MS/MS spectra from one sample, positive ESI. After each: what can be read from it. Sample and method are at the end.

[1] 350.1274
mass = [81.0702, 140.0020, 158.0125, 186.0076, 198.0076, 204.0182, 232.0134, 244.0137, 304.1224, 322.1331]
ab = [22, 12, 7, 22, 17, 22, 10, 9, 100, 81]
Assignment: Reads as metal adduct ion. Retention 8.2 min.

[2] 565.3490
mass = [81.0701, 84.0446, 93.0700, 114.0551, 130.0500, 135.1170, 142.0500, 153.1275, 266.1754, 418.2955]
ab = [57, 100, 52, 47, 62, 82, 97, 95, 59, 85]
ann = ["C6H9+", "C4H6NO+", "C7H9+", "C5H8NO2+", "", "C10H15+", "", "C10H17O+", "C15H24NO3+", "C25H40NO4+"]
Assignment: Ion C30H49N2O8+, likely [M+H]+ of C30H48N2O8; structure open. Retention 7.3 min.

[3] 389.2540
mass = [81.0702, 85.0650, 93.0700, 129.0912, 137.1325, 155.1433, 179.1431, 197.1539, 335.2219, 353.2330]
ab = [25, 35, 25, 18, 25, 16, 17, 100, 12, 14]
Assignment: Losses from the precursor: 2 H2O to 353.2330, 3 H2O to 335.2219. Candidate ion formulas, none certain: C20H37O7+ (score 0.90, explains 100%). Top candidate: [M+H]+ of C20H36O7. Assuming C20H37O7+: peaks explained: 353.2330 C20H33O5+, 335.2219 C20H31O4+, 197.1539 C12H21O2+, 179.1431 C12H19O+, 155.1433 C10H19O+, 137.1325 C10H17+, 129.0912 C7H13O2+, 93.0700 C7H9+, 85.0650 C5H9O+, 81.0702 C6H9+. Retention 8.0 min.

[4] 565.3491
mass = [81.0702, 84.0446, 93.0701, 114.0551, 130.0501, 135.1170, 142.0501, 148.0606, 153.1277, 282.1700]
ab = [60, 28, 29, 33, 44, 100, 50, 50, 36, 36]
ann = ["C6H9+", "C4H6NO+", "C7H9+", "C5H8NO2+", "", "C10H15+", "", "C5H10NO4+", "C10H17O+", "C15H24NO4+"]
Assignment: Ion C30H49N2O8+, likely [M+H]+ of C30H48N2O8; structure open. Retention 6.5 min.

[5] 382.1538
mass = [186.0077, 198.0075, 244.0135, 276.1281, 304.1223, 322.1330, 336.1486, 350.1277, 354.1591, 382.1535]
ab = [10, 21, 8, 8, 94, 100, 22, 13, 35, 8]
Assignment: Losses from the precursor: CO to 354.1591, CH4O to 350.1277, CH2O2 to 336.1486, C2H4O2 to 322.1330. Retention 7.4 min.

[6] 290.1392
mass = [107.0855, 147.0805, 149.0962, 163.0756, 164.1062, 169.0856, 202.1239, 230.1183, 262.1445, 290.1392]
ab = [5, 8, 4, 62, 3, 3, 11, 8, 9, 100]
ann = ["C8H11+", "C10H11O+", "C10H13O+", "C10H11O2+", "", "C9H13O3+", "", "C14H16NO2+ (loss of C2H4O2)", "C15H20NO3+ (loss of CO)", "C16H20NO4+ precursor"]
Assignment: Tentative composition C16H20NO4+. Retention 7.1 min.

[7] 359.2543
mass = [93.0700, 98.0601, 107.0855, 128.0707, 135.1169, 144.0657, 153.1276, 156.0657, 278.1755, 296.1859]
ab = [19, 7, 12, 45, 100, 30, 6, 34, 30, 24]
ann = ["C7H9+", "C5H8NO+", "C8H11+", "C6H10NO2+", "C10H15+", "C6H10NO3+", "C10H17O+", "C7H10NO3+", "C16H24NO3+ (loss of C2H11NO2)", "C16H26NO4+ (loss of C2H9NO)"]
Assignment: Tentative composition C18H35N2O5+. Another ion of the same compound would help confirm this. Retention 6.5 min.

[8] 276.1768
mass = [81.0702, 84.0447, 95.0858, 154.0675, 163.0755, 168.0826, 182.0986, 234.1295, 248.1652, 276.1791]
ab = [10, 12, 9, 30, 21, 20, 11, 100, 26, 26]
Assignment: Losses from the precursor: C3H6 to 234.1295. Low-mass fragments fit 95.0858 C7H11+, 81.0702 C6H9+. Retention 6.7 min.

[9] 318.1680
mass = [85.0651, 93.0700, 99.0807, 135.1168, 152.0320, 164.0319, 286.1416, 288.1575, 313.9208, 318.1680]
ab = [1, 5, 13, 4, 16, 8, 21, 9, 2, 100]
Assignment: Losses from the precursor: CH2O to 288.1575, CH4O to 286.1416. Low-mass fragments fit 135.1168 C10H15+, 99.0807 C6H11O+, 93.0700 C7H9+, 85.0651 C5H9O+. Candidate ion formulas, none certain: C16H25NNaO4+ (score 0.14, explains 84%). Retention 6.6 min.

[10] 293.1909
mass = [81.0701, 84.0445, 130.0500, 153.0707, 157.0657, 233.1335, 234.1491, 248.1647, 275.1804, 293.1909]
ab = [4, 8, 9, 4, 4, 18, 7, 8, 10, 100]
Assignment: Losses from the precursor: H2O to 275.1804. Low-mass fragments fit 84.0445 C4H6NO+, 81.0701 C6H9+. Possible markers: 84.0445 (glutamate or glutamine fragment). Retention 6.7 min.

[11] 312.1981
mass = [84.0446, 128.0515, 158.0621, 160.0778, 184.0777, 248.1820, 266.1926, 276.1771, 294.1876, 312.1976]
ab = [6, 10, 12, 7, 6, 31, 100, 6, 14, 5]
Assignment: Losses from the precursor: H2O to 294.1876, CH2O2 to 266.1926, CH2O2 + H2O to 248.1820. Low-mass fragments fit 84.0446 C4H6NO+. Retention 7.8 min.

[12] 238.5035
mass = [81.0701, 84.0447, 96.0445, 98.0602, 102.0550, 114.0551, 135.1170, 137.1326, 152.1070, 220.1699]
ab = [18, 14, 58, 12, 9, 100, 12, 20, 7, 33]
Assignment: Unknown. Retention 8.1 min.

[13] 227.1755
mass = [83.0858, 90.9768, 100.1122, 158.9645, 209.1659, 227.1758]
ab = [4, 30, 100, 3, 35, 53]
ann = ["", "", "C6H14N+", "", "C12H21N2O+ (loss of H2O)", "C12H23N2O2+ precursor"]
Assignment: Ion C12H23N2O2+, likely [M+H]+ of C12H22N2O2; structure open. Retention 8.3 min.
Candidates for C12H22N2O2 [M+H]+, with the chance of each: 1,8-diazacyclotetradecane-2,7-dione, O=C1CCCCC(=O)NCCCCCCN1, p=0.60; something else, p=0.40

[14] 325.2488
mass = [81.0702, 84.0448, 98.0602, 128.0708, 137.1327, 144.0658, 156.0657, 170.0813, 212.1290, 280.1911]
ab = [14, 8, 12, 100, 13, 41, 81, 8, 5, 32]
ann = ["C6H9+", "C4H6NO+", "C5H8NO+", "C6H10NO2+", "C10H17+", "C6H10NO3+", "C7H10NO3+", "C8H12NO3+", "C11H18NO3+", "C16H26NO3+ (loss of C2H7N)"]
Assignment: Tentative composition C18H33N2O3+. Retention 9.6 min.

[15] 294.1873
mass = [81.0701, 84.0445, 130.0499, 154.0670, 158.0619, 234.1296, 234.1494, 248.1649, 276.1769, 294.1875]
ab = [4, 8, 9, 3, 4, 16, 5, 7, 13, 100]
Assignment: Losses from the precursor: H2O to 276.1769. Low-mass fragments fit 84.0445 C4H6NO+, 81.0701 C6H9+. Possible markers: 84.0445 (glutamate or glutamine fragment). Retention 6.7 min.

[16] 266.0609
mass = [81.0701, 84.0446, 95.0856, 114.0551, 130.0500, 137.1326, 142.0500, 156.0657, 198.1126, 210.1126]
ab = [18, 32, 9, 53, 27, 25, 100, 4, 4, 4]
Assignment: Low-mass fragments fit 114.0551 C5H8NO2+, 95.0856 C7H11+, 84.0446 C4H6NO+, 81.0701 C6H9+. Possible markers: 84.0446 (glutamate or glutamine fragment). Retention 8.2 min.

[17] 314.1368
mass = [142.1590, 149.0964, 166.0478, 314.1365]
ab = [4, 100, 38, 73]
ann = ["", "C10H13O+", "C6H9NNaO3+", "C16H21NNaO4+ precursor"]
Assignment: Ion C16H21NNaO4+, likely [M+Na]+ of C16H21NO4; structure open. Retention 9.2 min.
Candidates for C16H21NO4 [M+Na]+, with the chance of each: CCC(NC(=O)C(C)=C(C)C(=O)O)c1ccc(OC)cc1, p=0.19; CCOc1ccc(C(C)NC(=O)C(C)=C(C)C(=O)O)cc1, p=0.05; something else, p=0.76

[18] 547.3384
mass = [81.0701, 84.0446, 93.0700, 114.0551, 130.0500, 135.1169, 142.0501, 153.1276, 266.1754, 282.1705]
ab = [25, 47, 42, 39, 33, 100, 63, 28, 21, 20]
ann = ["C6H9+", "C4H6NO+", "C7H9+", "C5H8NO2+", "", "C10H15+", "", "C10H17O+", "C15H24NO3+", "C15H24NO4+"]
Assignment: Ion C30H47N2O7+, likely [M+H]+ of C30H46N2O7; structure open. Retention 9.0 min.

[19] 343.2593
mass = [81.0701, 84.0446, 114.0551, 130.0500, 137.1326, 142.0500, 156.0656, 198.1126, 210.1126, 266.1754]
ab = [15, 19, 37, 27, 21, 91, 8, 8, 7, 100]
ann = ["C6H9+", "C4H6NO+", "C5H8NO2+", "", "C10H17+", "", "C7H10NO3+", "C10H16NO3+", "", "C15H24NO3+ (loss of C3H11NO)"]
Assignment: Tentative composition C18H35N2O4+. Retention 7.5 min.

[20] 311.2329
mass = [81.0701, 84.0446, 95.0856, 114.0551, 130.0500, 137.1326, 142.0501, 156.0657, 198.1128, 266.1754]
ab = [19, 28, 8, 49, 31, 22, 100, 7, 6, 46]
ann = ["C6H9+", "C4H6NO+", "C7H11+", "C5H8NO2+", "", "C10H17+", "", "C7H10NO3+", "C10H16NO3+", "C15H24NO3+ (loss of C2H7N)"]
Assignment: Tentative composition C17H31N2O3+. Retention 8.2 min.

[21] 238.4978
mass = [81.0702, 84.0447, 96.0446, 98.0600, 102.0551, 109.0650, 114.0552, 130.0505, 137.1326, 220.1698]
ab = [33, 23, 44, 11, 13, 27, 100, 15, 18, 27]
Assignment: No confident match or formula. Retention 8.1 min.

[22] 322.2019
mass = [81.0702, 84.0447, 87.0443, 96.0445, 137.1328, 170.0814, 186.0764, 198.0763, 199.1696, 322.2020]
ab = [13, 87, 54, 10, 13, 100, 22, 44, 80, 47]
ann = ["C6H9+", "C4H6NO+", "C4H7O2+", "C5H6NO+", "C10H17+", "C8H12NO3+", "C8H12NO4+", "C9H12NO4+", "C12H23O2+", "C18H28NO4+ precursor"]
Assignment: Tentative composition C18H28NO4+. The call may need more than this one scan. Retention 9.5 min.

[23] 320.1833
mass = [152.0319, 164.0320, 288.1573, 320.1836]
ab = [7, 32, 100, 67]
ann = ["C5H7NNaO3+", "C6H7NNaO3+", "C15H23NNaO3+ (loss of CH4O)", "C16H27NNaO4+ precursor"]
Assignment: Tentative composition C16H27NNaO4+. Retention 7.5 min.

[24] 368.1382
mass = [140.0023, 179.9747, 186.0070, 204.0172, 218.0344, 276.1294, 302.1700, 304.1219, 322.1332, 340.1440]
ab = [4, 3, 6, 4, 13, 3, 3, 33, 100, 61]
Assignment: Losses from the precursor: CO to 340.1440, CH2O2 to 322.1332, CH2O2 + H2O to 304.1219. Retention 6.8 min.

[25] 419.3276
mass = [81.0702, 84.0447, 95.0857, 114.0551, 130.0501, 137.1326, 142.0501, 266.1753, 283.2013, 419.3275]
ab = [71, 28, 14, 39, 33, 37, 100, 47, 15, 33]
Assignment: Low-mass fragments fit 137.1326 C10H17+, 114.0551 C5H8NO2+, 95.0857 C7H11+, 84.0447 C4H6NO+, 81.0702 C6H9+. Possible markers: 84.0447 (glutamate or glutamine fragment). Retention 7.9 min.

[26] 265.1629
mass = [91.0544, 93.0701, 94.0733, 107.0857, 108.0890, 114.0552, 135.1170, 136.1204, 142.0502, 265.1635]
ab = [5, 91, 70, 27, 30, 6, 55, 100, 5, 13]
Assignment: Ion formula C15H22NO3+; adduct and structure open. The selected precursor is its M+1 isotope peak. Retention 6.7 min.

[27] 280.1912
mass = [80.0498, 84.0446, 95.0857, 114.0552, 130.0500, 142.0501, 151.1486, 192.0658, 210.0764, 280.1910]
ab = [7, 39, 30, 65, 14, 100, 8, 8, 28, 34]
ann = ["C5H6N+", "C4H6NO+", "C7H11+", "C5H8NO2+", "", "", "C11H19+", "", "", "C16H26NO3+ precursor"]
Assignment: Ion C16H26NO3+, likely [M+H]+ of C16H25NO3; structure open. Retention 8.6 min.
Candidates for C16H25NO3 [M+H]+, with the chance of each: CC(C)=CCCC(C)=CCCN1C(=O)CCC1C(=O)O (in silico), p=0.12; something else, p=0.88

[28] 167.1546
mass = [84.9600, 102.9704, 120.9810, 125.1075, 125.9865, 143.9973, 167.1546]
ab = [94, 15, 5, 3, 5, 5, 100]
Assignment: Tentative composition C10H19N2+. The call may need more than this one scan. Much of the strong signal is not assigned to this ion. Retention 8.0 min.

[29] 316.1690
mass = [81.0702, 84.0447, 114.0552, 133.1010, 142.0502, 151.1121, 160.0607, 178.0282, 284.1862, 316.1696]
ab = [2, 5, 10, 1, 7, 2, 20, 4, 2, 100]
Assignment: Low-mass fragments fit 151.1121 C10H15O+, 133.1010 C10H13+, 114.0552 C5H8NO2+, 84.0447 C4H6NO+, 81.0702 C6H9+. Possible markers: 84.0447 (glutamate or glutamine fragment). Retention 6.7 min.

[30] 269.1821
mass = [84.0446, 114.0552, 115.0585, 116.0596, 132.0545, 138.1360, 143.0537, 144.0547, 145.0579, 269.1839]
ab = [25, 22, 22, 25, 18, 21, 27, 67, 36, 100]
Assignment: Unassigned. Retention 8.1 min.

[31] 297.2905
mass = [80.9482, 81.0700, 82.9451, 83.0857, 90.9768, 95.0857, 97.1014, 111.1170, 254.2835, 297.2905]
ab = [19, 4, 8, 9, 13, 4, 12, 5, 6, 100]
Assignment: Tentative composition C18H37N2O+. Retention 9.8 min.

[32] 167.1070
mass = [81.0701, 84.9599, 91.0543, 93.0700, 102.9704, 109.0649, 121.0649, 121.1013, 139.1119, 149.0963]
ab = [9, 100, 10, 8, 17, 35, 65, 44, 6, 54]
ann = ["C6H9+ (loss of C4H6O2)", "", "C7H7+ (loss of C3H8O2)", "C7H9+ (loss of C3H6O2)", "", "C7H9O+ (loss of C3H6O)", "C8H9O+ (loss of C2H6O)", "C9H13+ (loss of CH2O2)", "C9H15O+ (loss of CO)", "C10H13O+ (loss of H2O)"]
Assignment: Ion formula C10H15O2+; adduct and structure open. Retention 7.1 min.

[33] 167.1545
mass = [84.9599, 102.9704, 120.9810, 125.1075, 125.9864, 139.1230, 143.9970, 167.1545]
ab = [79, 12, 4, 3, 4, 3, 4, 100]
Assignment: Tentative composition C10H19N2+. The call may need more than this one scan. Retention 8.5 min.

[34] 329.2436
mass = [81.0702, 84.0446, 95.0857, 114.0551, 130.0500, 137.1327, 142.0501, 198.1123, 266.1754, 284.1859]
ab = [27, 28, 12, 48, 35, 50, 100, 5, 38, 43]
ann = ["C6H9+", "C4H6NO+", "C7H11+", "C5H8NO2+", "", "C10H17+", "", "C10H16NO3+", "C15H24NO3+ (loss of C2H9NO)", "C15H26NO4+ (loss of C2H7N)"]
Assignment: Ion C17H33N2O4+, likely [M+NH4]+ of C17H29NO4; structure open. Class: Carboxylic acids and derivatives. Retention 6.8 min.

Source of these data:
MS platform: Q Exactive
Study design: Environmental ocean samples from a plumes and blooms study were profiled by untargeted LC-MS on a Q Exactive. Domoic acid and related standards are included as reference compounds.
Material: L-NGG
Method: Q Exactive LC-MS
Run type: standard
Title: 220420 PlumesBlooms EnvMetabOrbi
